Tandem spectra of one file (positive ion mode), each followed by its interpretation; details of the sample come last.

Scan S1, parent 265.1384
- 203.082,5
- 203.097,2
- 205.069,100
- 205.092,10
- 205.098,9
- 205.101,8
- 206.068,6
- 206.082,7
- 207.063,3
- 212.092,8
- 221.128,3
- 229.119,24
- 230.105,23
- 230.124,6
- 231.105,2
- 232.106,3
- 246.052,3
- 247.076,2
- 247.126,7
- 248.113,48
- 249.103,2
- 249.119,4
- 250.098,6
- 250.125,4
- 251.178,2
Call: Ranked ion formulas (unconfirmed): C14H21N2OS+ (44% of fragment height). Top candidate: [M+H]+ of C14H20N2OS. If C14H21N2OS+: main product ions: 248.113 C14H18NOS+, 247.126 C14H19N2S+, 205.069 C12H13OS+. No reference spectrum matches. tR 0.7 min.

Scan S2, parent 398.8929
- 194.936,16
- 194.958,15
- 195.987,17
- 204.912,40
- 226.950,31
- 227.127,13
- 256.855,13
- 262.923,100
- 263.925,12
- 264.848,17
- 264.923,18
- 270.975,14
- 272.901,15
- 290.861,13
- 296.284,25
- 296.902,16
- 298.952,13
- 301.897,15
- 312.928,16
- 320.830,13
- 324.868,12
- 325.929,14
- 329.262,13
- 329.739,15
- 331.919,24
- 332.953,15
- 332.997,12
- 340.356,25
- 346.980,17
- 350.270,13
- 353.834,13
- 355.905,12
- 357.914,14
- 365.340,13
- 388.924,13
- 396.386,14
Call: Mass differences fit C2H7N to 353.834. No formula scored well. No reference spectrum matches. tR 0.5 min.

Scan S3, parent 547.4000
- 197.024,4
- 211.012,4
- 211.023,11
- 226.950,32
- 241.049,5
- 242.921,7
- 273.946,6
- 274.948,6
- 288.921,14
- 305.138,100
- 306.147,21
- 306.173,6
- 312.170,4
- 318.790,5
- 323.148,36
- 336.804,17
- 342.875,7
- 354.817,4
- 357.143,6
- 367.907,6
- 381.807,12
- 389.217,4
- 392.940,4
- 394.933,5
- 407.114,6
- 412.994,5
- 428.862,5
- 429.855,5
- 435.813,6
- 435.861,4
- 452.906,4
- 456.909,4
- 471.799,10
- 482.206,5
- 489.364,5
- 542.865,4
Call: Ion formula probably C33H55O6+. Class: Benzene and substituted derivatives. Estimated probability 0.57. tR 0.6 min.
Peaks:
- 489.364 C30H49O5+ (loss of C3H6O)
- 323.148 C17H23O6+
- 305.138 C17H21O5+
- 211.023 C9H7O6+
Candidates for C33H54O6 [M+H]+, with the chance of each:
- Tris(2-ethylhexyl)trimellitate, CCCCC(CC)COC(=O)c1ccc(C(=O)OCC(CC)CCCC)c(C(=O)OCC(CC)CCCC)c1 45%
- trioctyl benzene-1,2,4-tricarboxylate, CCCCCCCCOC(=O)c1ccc(C(=O)OCCCCCCCC)c(C(=O)OCCCCCCCC)c1 4%
- other 51%
